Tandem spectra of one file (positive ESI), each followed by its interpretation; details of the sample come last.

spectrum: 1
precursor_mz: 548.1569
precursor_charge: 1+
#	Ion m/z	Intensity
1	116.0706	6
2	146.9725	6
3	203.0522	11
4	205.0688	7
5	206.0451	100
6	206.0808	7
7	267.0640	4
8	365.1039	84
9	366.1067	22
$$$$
Candidate ion formulas, none certain: C26H30NO10S+ 0.34. Small ions: 116.0706 C5H10NO2+. Retention time: 1.7 min.

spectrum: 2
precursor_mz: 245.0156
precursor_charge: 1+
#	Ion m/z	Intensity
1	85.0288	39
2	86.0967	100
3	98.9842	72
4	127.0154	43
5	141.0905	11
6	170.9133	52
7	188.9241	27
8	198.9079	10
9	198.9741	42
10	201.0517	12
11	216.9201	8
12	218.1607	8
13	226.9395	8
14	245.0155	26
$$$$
Precursor loses C2H6O to 198.9741. Retention time: 2.7 min.

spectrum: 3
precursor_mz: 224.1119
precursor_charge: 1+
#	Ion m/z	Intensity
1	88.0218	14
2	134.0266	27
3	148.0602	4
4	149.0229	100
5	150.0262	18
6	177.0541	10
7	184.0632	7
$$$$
Tentative composition C8H18NO6+. This ion alone may not settle the call. Some main peaks are unassigned, so the spectrum may be mixed. Retention time: 1.5 min.

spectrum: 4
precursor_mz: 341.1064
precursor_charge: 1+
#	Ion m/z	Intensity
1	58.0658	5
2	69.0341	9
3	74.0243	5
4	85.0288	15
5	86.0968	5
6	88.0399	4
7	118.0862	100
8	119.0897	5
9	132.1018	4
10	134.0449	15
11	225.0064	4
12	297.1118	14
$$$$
Small ions: 118.0862 C5H12NO2+, 86.0968 C5H12N+, 85.0288 C4H5O2+, 69.0341 C4H5O+. Retention time: 1.8 min.

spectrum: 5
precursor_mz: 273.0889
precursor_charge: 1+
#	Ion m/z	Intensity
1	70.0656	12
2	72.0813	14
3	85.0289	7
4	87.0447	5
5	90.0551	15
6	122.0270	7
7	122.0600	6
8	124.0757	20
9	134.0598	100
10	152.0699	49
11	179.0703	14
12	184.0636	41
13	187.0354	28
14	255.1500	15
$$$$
Tentative composition C11H17N2O4S+. Confidence 0.64. Retention time: 1.6 min.
Assigned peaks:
- 184.0636 C5H14NO4S+ loss of C6H3N
- 179.0703 C10H11O3+ loss of CH6N2OS
- 152.0699 C8H10NO2+
- 134.0598 C8H8NO+
- 124.0757 C7H10NO+
- 122.0600 C7H8NO+
- 122.0270 C3H8NO2S+
- 90.0551 C3H8NO2+
- 87.0447 C4H7O2+
- 85.0289 C4H5O2+
- 72.0813 C4H10N+
- 70.0656 C4H8N+
Chance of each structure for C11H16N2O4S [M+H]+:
- Thienamycin, CC(O)C1C(=O)N2C(C(=O)O)=C(SCCN)CC12 0.15
- something else 0.85

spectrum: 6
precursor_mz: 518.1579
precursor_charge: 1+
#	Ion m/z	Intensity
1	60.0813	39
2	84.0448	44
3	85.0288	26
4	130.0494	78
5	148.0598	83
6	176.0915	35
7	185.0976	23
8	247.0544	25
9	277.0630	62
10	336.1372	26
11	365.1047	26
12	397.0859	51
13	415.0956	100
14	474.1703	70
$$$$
Candidate ion formulas, none certain: C32H24NO6+ 0.47. Precursor loses CO2 to 474.1703. Small ions: 130.0494 C5H8NO3+, 85.0288 C4H5O2+, 84.0448 C4H6NO+, 60.0813 C3H10N+. Possible markers: 85.0288 (the acylcarnitine marker), 84.0448 (glutamate or glutamine fragment). Retention time: 1.7 min.

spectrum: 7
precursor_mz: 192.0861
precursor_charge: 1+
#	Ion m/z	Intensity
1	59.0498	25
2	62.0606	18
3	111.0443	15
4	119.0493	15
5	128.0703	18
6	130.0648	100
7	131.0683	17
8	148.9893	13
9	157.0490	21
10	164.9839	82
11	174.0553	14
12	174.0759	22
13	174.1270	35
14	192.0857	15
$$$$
Tentative composition C7H14NO5+. Some main peaks are unassigned, so the spectrum may be mixed. Retention time: 1.7 min.

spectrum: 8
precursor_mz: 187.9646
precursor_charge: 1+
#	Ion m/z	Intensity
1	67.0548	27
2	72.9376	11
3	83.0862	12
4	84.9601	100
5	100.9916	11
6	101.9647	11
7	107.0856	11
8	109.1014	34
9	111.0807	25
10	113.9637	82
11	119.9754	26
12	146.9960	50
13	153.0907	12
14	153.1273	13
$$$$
Precursor loses C2H2O3 to 113.9637, C3H2O3 to 101.9647. Retention time: 0.5 min.

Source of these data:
The study covers: Bacteria, Fungi
Mass spectrometer: Q Exactive Plus
Material: building material coupon swab
Setting: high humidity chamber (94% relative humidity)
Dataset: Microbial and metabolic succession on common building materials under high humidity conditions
